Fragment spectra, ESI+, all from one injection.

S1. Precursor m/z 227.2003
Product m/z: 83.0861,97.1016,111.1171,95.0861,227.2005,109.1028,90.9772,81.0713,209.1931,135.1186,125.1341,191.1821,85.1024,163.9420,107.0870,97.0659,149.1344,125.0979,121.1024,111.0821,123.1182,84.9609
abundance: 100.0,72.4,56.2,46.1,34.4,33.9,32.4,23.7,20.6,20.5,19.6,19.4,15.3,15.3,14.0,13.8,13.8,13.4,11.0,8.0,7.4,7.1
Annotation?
Tentative composition C14H27O2+. A better scan would help confirm this. Estimated probability 0.79. Retention time: 390 s.
Annotated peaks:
227.2005: precursor
123.1182: C9H15+
121.1024: C9H13+
111.1171: C8H15+
97.1016: C7H13+
97.0659: C6H9O+
95.0861: C7H11+
85.1024: C6H13+
83.0861: C6H11+

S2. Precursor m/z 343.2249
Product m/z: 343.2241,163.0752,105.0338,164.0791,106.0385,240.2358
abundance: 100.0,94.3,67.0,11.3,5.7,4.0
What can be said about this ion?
Tentatively Grindelic acid, CC1=CCC2C(C)(C)CCCC2(C)C12CCC(C)(CC(=O)O)O2 (C20H32O3, [M+Na]+). A better scan would help confirm this. Estimated probability 0.70. Retention time: 390 s.
Chance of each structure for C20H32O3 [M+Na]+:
Grindelic acid, CC1=CCC2C(C)(C)CCCC2(C)C12CCC(C)(CC(=O)O)O2: 0.70
something else: 0.30
Annotated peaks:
343.2241: precursor
163.0752: C10H11O2+
105.0338: C7H5O+

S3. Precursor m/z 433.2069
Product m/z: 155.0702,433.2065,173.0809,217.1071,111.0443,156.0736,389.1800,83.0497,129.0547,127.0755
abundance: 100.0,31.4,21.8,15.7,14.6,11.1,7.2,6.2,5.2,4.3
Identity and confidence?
Tentatively 1,4,7,14,17,20-hexaoxacyclohexacosane-8,13,21,26-tetrone, O=C1CCCCC(=O)OCCOCCOC(=O)CCCCC(=O)OCCOCCO1 (C20H32O10, [M+H]+). Class: Carboxylic acids and derivatives. Estimated probability 0.67. Retention time: 391 s.
Chance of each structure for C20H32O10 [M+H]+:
1,4,7,14,17,20-hexaoxacyclohexacosane-8,13,21,26-tetrone, O=C1CCCCC(=O)OCCOCCOC(=O)CCCCC(=O)OCCOCCO1: 0.67
something else: 0.33
Annotated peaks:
433.2065: precursor
389.1800: C18H29O9+ (loss of C2H4O)
217.1071: C10H17O5+
173.0809: C8H13O4+
155.0702: C8H11O3+
129.0547: C6H9O3+
127.0755: C7H11O2+
111.0443: C6H7O2+
83.0497: C5H7O+

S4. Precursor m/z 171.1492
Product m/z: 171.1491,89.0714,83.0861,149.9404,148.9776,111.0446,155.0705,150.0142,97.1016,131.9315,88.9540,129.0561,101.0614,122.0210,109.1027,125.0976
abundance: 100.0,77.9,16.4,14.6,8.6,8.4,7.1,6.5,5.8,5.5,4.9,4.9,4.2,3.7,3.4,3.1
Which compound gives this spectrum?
C9H19N2O+; most likely C9H18N2O as [M+H]+. No structure assigned. Estimated probability 0.90. Retention time: 392 s.
Chance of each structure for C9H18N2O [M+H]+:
1-Cyclohexyl-3-ethylurea, CCNC(=O)NC1CCCCC1: 0.12
something else: 0.88
Annotated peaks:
171.1491: precursor
97.1016: C7H13+ (loss of C2H6N2O)
89.0714: C3H9N2O+ (loss of C6H10)
83.0861: C6H11+ (loss of C3H8N2O)

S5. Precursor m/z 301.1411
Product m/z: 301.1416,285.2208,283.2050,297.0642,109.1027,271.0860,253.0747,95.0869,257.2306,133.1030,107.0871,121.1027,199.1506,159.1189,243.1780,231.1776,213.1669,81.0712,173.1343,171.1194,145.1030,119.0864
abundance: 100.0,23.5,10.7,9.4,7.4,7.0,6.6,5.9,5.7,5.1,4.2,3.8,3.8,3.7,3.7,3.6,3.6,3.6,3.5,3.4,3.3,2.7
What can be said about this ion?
Tentative composition C16H22NaO4+. A better scan would help confirm this. Retention time: 393 s.

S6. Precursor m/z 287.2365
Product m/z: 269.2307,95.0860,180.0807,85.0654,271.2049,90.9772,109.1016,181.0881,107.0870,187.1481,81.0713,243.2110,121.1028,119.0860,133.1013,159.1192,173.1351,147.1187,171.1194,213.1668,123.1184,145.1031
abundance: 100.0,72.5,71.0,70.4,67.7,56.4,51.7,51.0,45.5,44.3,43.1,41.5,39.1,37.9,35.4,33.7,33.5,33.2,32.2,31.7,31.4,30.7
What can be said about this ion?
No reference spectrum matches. No confident formula. Fragments with one fitting formula: 133.1013 C10H13+, 119.0860 C9H11+, 109.1016 C8H13+, 95.0860 C7H11+, 85.0654 C5H9O+. Retention time: 394 s.

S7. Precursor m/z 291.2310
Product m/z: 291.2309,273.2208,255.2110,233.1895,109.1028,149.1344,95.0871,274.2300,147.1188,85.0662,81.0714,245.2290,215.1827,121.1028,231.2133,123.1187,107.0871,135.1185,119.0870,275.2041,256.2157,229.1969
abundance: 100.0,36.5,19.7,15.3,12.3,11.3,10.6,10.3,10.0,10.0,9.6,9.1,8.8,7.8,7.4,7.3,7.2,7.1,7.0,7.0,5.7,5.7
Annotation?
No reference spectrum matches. No confident formula. Mass differences fit H2O to 273.2208, 2 H2O to 255.2110. Retention time: 394 s.

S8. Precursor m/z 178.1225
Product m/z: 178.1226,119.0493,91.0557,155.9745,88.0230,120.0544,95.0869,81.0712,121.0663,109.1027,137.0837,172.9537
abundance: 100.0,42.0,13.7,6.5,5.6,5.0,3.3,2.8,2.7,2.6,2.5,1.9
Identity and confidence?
Ion formula C11H16NO+; adduct and structure open. A better scan would help confirm this. Estimated probability 0.98. Retention time: 395 s.
Annotated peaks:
178.1226: precursor
119.0493: C8H7O+ (loss of C3H9N)

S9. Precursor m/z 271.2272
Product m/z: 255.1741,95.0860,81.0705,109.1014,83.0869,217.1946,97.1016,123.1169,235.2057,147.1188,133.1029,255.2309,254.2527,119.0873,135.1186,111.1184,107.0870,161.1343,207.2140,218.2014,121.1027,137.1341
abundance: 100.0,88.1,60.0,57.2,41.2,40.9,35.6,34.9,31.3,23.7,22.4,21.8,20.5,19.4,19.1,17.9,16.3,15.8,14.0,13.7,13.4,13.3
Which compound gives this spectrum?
Ion formula C16H31O3+; adduct and structure open. A better scan would help confirm this. Retention time: 395 s.

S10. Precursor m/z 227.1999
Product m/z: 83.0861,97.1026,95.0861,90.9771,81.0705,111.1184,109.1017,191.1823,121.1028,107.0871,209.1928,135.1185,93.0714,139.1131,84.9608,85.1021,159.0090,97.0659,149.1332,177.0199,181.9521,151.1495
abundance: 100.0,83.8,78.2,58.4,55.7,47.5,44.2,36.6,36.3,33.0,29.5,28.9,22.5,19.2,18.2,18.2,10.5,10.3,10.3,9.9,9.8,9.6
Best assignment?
Tentative composition C14H27O2+. A better scan would help confirm this. Retention time: 396 s.

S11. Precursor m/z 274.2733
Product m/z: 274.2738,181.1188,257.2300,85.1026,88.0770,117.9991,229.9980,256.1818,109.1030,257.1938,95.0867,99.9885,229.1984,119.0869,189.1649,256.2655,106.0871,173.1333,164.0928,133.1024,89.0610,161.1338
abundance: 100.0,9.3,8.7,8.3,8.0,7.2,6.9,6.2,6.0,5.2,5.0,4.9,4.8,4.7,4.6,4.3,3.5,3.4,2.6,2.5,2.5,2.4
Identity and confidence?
Tentative composition C16H36NO2+. Retention time: 396 s.

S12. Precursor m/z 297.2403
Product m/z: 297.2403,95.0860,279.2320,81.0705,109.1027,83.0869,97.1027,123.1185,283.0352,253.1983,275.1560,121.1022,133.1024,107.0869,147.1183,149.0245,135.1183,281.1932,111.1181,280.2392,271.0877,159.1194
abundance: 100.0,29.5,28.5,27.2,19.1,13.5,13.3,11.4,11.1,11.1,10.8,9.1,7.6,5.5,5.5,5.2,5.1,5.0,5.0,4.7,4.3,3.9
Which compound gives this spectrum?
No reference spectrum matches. No confident formula. Mass differences fit H2O to 279.2320. Fragments with one fitting formula: 95.0860 C7H11+, 81.0705 C6H9+. Retention time: 397 s.

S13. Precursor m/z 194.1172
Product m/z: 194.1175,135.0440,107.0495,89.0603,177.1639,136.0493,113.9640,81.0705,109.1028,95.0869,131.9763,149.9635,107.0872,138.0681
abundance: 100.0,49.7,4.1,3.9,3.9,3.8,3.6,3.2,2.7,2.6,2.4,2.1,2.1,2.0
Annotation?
Ion formula C11H16NO2+; adduct and structure open. A better scan would help confirm this. Estimated probability 0.97. Retention time: 398 s.
Annotated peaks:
194.1175: precursor
135.0440: C8H7O2+ (loss of C3H9N)
107.0495: C7H7O+ (loss of C4H9NO)
81.0705: C6H9+

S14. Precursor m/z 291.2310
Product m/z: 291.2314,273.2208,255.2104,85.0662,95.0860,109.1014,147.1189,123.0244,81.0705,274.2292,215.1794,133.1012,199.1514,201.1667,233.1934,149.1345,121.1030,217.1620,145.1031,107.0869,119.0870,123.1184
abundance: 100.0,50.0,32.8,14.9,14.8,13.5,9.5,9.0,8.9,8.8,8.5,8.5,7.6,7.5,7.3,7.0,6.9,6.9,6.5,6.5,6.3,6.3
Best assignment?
Ion formula C19H31O2+; adduct and structure open. Retention time: 400 s.

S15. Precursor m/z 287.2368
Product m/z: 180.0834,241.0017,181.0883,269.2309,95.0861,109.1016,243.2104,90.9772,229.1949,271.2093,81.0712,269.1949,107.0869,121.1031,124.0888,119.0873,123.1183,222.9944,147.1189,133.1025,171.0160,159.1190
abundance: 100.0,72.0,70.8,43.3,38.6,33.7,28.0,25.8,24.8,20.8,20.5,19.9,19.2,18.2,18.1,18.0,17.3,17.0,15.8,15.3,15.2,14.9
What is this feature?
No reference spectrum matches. No confident formula. Fragments with one fitting formula: 133.1025 C10H13+, 109.1016 C8H13+, 95.0861 C7H11+. Retention time: 400 s.

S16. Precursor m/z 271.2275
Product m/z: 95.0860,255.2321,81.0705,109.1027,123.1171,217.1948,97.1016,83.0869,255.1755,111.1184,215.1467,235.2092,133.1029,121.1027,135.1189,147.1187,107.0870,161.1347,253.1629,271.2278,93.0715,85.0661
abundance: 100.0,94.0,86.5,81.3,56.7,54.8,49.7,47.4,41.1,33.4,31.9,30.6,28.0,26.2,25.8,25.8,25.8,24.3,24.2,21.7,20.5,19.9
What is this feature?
Tentative composition C16H31O3+. A better scan would help confirm this. Retention time: 401 s.

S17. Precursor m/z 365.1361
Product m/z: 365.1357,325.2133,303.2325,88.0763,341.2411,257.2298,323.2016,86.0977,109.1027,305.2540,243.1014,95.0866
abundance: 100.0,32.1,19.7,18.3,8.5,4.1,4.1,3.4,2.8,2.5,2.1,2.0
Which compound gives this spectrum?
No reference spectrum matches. No confident formula. Fragments with one fitting formula: 95.0866 C7H11+, 88.0763 C4H10NO+. Retention time: 402 s.

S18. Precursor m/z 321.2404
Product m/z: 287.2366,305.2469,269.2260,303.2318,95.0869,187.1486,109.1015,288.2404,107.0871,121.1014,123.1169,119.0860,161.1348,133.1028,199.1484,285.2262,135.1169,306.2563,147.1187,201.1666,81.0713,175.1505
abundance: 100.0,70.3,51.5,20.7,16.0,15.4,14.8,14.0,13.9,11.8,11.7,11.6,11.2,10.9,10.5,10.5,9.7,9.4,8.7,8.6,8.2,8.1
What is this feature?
Tentative composition C18H34NaO3+. Retention time: 402 s.

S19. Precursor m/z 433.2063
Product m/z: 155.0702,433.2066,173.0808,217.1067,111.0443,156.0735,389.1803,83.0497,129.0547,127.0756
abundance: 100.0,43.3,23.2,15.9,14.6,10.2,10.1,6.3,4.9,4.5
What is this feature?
Tentatively 1,4,7,14,17,20-hexaoxacyclohexacosane-8,13,21,26-tetrone, O=C1CCCCC(=O)OCCOCCOC(=O)CCCCC(=O)OCCOCCO1 (C20H32O10, [M+H]+). Class: Carboxylic acids and derivatives. Estimated probability 0.67. Retention time: 403 s.
Chance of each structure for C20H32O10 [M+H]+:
1,4,7,14,17,20-hexaoxacyclohexacosane-8,13,21,26-tetrone, O=C1CCCCC(=O)OCCOCCOC(=O)CCCCC(=O)OCCOCCO1: 0.67
something else: 0.33
Annotated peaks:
433.2066: precursor
389.1803: C18H29O9+ (loss of C2H4O)
217.1067: C10H17O5+
173.0808: C8H13O4+
155.0702: C8H11O3+
129.0547: C6H9O3+
127.0756: C7H11O2+
111.0443: C6H7O2+
83.0497: C5H7O+

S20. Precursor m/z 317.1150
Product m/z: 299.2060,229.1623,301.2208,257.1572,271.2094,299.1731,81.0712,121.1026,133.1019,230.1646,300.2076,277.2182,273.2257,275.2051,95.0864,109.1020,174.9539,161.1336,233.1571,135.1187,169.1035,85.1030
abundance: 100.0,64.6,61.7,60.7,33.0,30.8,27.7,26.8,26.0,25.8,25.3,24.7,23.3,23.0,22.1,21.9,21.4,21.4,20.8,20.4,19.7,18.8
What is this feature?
Tentative composition C16H22KO4+. This ion alone may not settle the call. Retention time: 403 s.

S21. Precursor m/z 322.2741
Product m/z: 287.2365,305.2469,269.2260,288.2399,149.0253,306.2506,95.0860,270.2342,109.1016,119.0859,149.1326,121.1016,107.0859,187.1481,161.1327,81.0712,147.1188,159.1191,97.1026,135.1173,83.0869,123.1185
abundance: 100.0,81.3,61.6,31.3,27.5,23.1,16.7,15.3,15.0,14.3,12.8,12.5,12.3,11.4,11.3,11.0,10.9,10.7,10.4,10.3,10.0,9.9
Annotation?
C20H36NO2+; most likely C20H32O2 as [M+NH4]+. No structure assigned. Estimated probability 0.84. Retention time: 404 s.
Annotated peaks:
287.2365: C20H31O+ (loss of H2O + NH3)
270.2342: C20H30+•
269.2260: C20H29+ (loss of 2 H2O + NH3)
161.1327: C12H17+
149.1326: C11H17+
135.1173: C10H15+
121.1016: C9H13+
119.0859: C9H11+
109.1016: C8H13+
107.0859: C8H11+
95.0860: C7H11+

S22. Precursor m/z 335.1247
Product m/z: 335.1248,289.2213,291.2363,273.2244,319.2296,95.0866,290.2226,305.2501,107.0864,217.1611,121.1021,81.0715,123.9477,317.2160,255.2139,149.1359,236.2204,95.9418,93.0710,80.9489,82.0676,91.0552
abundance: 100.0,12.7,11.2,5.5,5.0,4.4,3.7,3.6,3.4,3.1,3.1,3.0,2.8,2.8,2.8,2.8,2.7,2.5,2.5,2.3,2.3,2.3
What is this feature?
Tentative composition C19H20NaO4+. This ion alone may not settle the call. Retention time: 404 s.

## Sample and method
Species: Homo sapiens
MS platform: Q Exactive
Study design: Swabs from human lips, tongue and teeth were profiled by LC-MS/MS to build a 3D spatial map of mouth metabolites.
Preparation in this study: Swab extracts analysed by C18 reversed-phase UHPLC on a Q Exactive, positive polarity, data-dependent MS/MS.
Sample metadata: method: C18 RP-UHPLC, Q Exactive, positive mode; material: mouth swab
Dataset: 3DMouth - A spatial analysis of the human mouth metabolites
